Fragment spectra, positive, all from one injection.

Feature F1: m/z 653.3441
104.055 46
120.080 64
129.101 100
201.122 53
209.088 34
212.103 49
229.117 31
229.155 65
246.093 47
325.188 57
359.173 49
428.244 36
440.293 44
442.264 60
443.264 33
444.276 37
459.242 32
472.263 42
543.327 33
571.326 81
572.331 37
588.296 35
Not annotated. Retention 4.7 min.

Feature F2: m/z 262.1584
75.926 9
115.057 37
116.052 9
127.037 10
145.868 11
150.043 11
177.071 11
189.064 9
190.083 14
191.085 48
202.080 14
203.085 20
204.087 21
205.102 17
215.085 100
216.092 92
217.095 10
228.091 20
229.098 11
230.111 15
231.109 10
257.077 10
Precursor loses C3H9N to 203.085. Ranked ion formulas (unconfirmed): C19H20N+ 0.79. Assuming C19H20N+: assigned ions: 205.102 C16H13+, 203.085 C16H11+, 191.085 C15H11+, 177.071 C14H9+. Retention 4.8 min.

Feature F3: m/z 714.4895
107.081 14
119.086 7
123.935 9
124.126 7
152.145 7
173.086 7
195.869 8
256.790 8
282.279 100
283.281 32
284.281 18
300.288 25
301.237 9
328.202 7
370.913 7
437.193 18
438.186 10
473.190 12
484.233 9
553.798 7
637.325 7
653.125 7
Small ions: 119.086 C9H11+, 107.081 C3H11N2O2+. Retention 6.3 min.

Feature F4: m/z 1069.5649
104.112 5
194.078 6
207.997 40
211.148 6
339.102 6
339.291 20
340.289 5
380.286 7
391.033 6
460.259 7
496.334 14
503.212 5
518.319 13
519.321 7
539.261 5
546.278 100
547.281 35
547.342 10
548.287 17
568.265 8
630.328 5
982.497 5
Tentative composition C48H92N2NaO18P2+. This ion alone may not settle the call. Some main peaks are unassigned, so the spectrum may be mixed. Retention 6.7 min.

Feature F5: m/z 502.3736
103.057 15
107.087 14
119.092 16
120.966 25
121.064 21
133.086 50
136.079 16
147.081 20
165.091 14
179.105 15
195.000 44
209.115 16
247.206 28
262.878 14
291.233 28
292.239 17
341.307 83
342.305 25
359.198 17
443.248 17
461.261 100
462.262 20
Tentative composition C27H52NO7+. Some main peaks are unassigned, so the spectrum may be mixed. Retention 7.4 min.

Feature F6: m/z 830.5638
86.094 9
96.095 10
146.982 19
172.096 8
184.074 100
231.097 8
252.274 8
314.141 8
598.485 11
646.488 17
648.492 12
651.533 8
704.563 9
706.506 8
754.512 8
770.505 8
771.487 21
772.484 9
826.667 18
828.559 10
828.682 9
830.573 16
Tentative composition C48H81NO8P+. Estimated probability 0.58. Retention 8.9 min.
Peak formulas, by exact mass: 172.096: C8H14NO3+; 184.074: C5H15NO4P+; 598.485: C38H64NO4+; 754.512: C45H73NO6P+; 830.573: C48H81NO8P+ (precursor)

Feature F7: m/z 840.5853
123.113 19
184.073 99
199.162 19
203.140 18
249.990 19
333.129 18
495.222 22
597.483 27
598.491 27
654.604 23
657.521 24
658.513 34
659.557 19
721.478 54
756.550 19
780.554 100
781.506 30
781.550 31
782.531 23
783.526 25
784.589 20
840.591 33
Tentative composition C48H84NNaO7P+. This ion alone may not settle the call. Retention 9.0 min.

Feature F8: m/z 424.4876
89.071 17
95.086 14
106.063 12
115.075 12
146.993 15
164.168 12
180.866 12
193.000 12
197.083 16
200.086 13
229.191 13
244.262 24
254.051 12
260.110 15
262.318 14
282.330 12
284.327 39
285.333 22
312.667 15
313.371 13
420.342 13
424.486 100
Tentative composition C29H62N+. Some main peaks are unassigned, so the spectrum may be mixed. Retention 9.0 min.

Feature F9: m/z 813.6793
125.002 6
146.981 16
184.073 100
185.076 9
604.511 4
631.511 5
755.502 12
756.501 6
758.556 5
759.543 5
C47H94N2O6P+; most likely C47H93N2O6P as [M+H]+. No structure assigned. Likely class: Sphingolipids. Estimated probability 0.75. Retention 9.1 min.
Peak formulas, by exact mass: 184.073: C5H15NO4P+

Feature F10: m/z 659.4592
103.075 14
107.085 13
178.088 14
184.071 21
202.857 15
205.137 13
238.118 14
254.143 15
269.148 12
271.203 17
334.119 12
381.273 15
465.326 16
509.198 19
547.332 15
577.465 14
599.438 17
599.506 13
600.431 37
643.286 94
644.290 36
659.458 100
Precursor loses C2H4O2 to 599.438. Small ions: 107.085 C8H11+. Retention 9.7 min.

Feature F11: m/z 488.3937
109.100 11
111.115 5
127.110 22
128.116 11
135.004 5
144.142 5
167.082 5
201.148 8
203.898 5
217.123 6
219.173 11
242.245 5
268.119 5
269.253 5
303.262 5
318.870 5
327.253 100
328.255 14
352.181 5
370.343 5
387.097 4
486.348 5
Tentative composition C27H54NO6+. Retention 10.3 min.
Peak formulas, by exact mass: 201.148: C11H21O3+; 217.123: C14H17O2+; 219.173: C15H23O+; 327.253: C19H35O4+

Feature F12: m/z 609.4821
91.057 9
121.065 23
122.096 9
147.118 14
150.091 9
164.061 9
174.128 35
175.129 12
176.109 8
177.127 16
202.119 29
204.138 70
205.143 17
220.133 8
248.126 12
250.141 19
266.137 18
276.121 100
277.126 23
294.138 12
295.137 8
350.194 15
Small ions: 174.128 C12H16N+, 147.118 C11H15+, 122.096 C8H12N+. Retention 10.4 min.

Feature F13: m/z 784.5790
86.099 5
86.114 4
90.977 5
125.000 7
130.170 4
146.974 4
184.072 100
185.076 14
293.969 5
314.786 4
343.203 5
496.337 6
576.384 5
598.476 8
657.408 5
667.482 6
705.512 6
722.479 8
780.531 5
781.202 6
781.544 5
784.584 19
A weak lead: PC 36:3, C44H82NO8P, [M+H]+. Estimated probability 0.58. Retention 10.6 min.
Peak formulas, by exact mass: 125.000: C2H6O4P+; 184.072: C5H15NO4P+; 343.203: C18H32O4P+; 496.337: C24H51NO7P+; 598.476: C31H69NO7P+; 667.482: C42H68O4P+; 784.584: C44H83NO8P+ (precursor)

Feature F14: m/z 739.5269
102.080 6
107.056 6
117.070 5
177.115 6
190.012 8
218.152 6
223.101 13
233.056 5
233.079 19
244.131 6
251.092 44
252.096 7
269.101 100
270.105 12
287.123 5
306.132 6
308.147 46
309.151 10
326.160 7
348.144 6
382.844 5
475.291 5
Tentative composition C42H76O8P+. This ion alone may not settle the call. Retention 11.1 min.

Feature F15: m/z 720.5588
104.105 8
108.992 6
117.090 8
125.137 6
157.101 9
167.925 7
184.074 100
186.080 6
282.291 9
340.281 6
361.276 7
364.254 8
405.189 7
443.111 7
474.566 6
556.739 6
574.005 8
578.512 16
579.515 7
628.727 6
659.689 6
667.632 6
Tentative composition C39H79NO8P+. This scan alone may not settle the call. Estimated probability 0.64. Retention 13.3 min.
Peak formulas, by exact mass: 117.090: C6H13O2+; 157.101: C12H13+; 184.074: C5H15NO4P+; 578.512: C36H68NO4+

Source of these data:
Source: Homo sapiens
Mass spectrometer: maXis
Preparation in this study: Sputum thawed, extracted with ethyl acetate/methanol or ethanol, diluted in methanol with ampicillin standard; UPLC Kinetex C18 column, 0.1% formic acid water/acetonitrile gradient, Bruker maXis impact qTOF.
Method: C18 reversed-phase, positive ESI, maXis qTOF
Material: sputum
Project: Cross Sectional CF Sputum Samples
Repository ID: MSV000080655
